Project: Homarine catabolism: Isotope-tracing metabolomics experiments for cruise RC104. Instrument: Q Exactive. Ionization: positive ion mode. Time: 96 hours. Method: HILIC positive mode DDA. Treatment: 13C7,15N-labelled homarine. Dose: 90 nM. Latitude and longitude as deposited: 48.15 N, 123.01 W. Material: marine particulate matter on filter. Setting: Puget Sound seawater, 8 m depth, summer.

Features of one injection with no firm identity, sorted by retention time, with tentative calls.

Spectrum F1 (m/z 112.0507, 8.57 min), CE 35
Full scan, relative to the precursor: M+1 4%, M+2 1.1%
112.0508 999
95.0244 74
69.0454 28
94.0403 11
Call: Losses from the precursor: NH3 to 95.0244, H2O to 94.0403, HNCO to 69.0454. Fragments: 95.0244 C4H3N2O+, 94.0403 C4H4N3+, 69.0454 C3H5N2+. [M+H]+ of C4H5N3O; probably Cytosine, N=c1ccnc(O)[nH]1 or a near isomer.
Possible structures for C4H5N3O [M+H]+ (probability): Cytosine, N=c1ccnc(O)[nH]1, p=0.45; none of these, p=0.55

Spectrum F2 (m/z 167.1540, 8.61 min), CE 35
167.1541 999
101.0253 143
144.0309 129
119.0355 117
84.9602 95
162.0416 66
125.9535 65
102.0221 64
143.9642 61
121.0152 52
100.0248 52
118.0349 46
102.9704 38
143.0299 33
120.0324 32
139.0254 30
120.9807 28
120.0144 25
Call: The ion is C10H19N2+. This scan alone may not settle the call. The spectrum may be mixed.

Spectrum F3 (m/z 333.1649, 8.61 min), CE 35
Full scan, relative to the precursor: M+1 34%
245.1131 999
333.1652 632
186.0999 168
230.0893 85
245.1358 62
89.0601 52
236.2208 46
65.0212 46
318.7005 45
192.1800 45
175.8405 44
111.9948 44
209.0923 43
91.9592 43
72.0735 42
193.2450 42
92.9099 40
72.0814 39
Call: By mass alone: 89.0601 C4H9O2+. Ranked ion formulas (unconfirmed): C14H25N2O7+ (score 0.20, explains 39%). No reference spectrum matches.

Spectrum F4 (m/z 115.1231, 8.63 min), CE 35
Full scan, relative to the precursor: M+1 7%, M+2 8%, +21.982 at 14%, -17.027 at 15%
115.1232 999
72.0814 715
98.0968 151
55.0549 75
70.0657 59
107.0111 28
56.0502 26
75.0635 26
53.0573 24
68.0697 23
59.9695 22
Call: Losses from the precursor: NH3 to 98.0968. Main product ions: 98.0968 C6H12N+, 72.0814 C4H10N+, 70.0657 C4H8N+, 55.0549 C4H7+. Likely formula C6H14N2 ([M+H]+, ion C6H15N2+).
Possible structures for C6H14N2 [M+H]+ (probability): 2,4,5-trimethylimidazolidine, CC1NC(C)C(C)N1, p=0.05; 2-methyl-1,3-diazepane, CC1NCCCCN1, p=0.04; N'-ethenylbutane-1,4-diamine, C=CNCCCCN, p=0.04; 2-(aziridin-1-yl)-2-methylpropan-1-amine, CC(C)(CN)N1CC1, p=0.03; none of these, p=0.84

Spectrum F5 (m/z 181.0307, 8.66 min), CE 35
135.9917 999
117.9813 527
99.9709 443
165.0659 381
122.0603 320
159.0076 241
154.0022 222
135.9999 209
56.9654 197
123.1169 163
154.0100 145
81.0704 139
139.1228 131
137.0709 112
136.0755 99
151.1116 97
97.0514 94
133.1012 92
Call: No formula scored well. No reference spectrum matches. The spectrum may be mixed.

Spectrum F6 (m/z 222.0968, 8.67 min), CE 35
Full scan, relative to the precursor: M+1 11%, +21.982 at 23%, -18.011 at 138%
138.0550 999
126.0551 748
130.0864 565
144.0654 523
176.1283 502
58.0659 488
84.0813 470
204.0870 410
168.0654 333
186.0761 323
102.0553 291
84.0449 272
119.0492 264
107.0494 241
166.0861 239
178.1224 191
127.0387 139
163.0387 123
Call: Losses from the precursor: H2O to 204.0870, 2 H2O to 186.0761, 3 H2O to 168.0654. Peaks explained: 144.0654 C6H10NO3+, 138.0550 C7H8NO2+, 130.0864 C6H12NO2+, 126.0551 C6H8NO2+. [M+H]+ of C8H15NO6; a weak lead is N-acetylglucosamine, CC(=O)NC1C(O)OC(CO)C(O)C1O or something close to it.
Possible structures for C8H15NO6 [M+H]+ (probability): N-acetylglucosamine, CC(=O)NC1C(O)OC(CO)C(O)C1O, p=0.15; N-Acetyl-D-Mannosamine, CC(=O)NC(C=O)C(O)C(O)C(O)CO, p=0.11; CC(=O)NC1C(O)C(O)COC1(O)CO, p=0.04; CC(=O)NC1C(O)C(O)OC(CO)C1O, p=0.04; none of these, p=0.66

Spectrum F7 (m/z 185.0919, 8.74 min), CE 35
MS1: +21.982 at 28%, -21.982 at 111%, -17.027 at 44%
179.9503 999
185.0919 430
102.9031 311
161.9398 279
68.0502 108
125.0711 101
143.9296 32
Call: Losses from the precursor: C2H4O2 to 125.0711. The ion is C8H13N2O3+. This scan alone may not settle the call. Much of the strong signal is not assigned to this ion.

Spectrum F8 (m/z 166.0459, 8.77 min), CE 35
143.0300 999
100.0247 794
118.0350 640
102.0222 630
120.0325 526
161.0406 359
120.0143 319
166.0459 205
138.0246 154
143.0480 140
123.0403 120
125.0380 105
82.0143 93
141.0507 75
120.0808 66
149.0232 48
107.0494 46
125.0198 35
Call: Reads as magnesium adduct ion (MgC5H8N3O2+). The spectrum may be mixed.
